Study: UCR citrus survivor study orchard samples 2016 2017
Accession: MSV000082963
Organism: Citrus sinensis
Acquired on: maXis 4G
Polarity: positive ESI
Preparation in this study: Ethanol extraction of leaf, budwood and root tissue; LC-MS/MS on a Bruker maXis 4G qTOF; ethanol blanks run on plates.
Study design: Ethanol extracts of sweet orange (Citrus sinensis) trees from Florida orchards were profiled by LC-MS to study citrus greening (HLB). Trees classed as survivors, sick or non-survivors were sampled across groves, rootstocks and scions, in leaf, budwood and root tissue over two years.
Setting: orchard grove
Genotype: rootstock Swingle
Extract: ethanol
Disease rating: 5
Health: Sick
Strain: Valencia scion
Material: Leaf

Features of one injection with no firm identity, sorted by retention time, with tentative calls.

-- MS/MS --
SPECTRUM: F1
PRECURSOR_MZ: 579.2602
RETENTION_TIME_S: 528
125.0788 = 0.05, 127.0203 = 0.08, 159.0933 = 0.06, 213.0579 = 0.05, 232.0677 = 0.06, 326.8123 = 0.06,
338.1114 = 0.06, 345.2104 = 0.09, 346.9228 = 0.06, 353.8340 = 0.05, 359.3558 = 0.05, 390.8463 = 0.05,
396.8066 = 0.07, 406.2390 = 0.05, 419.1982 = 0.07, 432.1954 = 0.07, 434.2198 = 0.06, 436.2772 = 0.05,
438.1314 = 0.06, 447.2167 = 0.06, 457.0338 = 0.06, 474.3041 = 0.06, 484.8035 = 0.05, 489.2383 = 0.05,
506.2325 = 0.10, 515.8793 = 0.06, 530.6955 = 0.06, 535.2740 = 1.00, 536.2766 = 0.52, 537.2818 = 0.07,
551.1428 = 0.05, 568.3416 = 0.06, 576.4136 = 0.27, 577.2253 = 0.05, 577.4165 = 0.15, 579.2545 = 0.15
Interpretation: Ion formula probably C34H35N4O5+. Confidence 0.60.
Peaks: 338.1114: C18H16N3O4+ | 432.1954: C30H26NO2+ | 434.2198: C29H28N3O+ | 438.1314: C27H20NO5+ | 447.2167: C29H27N4O+ | 506.2325: C33H32NO4+ (loss of CH3N3O) | 535.2740: C33H35N4O3+ (loss of CO2) | 579.2545: C34H35N4O5+ precursor

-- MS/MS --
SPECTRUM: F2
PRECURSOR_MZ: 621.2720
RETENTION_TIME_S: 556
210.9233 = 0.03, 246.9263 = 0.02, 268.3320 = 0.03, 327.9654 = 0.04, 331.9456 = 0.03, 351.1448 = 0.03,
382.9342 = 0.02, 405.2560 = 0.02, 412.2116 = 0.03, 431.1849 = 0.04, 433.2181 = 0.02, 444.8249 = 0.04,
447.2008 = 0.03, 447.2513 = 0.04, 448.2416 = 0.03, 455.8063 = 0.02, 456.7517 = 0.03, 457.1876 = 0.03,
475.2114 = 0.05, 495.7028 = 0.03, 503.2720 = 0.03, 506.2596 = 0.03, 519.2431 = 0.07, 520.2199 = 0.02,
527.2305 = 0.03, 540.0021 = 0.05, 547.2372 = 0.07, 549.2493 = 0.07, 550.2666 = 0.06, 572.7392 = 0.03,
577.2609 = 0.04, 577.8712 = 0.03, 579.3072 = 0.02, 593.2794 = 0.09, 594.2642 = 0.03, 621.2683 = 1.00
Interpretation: Mass differences fit HCN to 594.2642, CO to 593.2794, C6H10O4 to 475.2114.

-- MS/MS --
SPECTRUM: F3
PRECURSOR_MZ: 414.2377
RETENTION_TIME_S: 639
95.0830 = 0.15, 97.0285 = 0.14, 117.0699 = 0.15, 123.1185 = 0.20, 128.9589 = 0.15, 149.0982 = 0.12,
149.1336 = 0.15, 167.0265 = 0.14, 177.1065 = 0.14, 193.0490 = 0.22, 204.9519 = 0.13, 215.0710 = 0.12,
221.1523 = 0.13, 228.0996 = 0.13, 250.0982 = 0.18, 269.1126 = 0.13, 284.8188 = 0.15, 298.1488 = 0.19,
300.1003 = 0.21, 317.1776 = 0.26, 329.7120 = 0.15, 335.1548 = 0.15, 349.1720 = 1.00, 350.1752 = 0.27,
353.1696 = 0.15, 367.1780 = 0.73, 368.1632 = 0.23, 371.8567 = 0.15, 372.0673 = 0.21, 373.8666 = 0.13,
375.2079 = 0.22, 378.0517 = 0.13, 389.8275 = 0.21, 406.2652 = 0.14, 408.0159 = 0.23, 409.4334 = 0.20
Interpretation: Low-mass fragments fit 149.1336 C11H17+, 117.0699 C9H9+.

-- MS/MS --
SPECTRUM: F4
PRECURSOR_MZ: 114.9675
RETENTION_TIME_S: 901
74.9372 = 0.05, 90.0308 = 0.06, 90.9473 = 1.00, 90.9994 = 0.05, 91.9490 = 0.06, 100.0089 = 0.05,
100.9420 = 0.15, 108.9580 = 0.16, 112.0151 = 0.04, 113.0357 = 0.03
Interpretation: Reads as inorganic or metal-containing ion. Confidence 0.80.
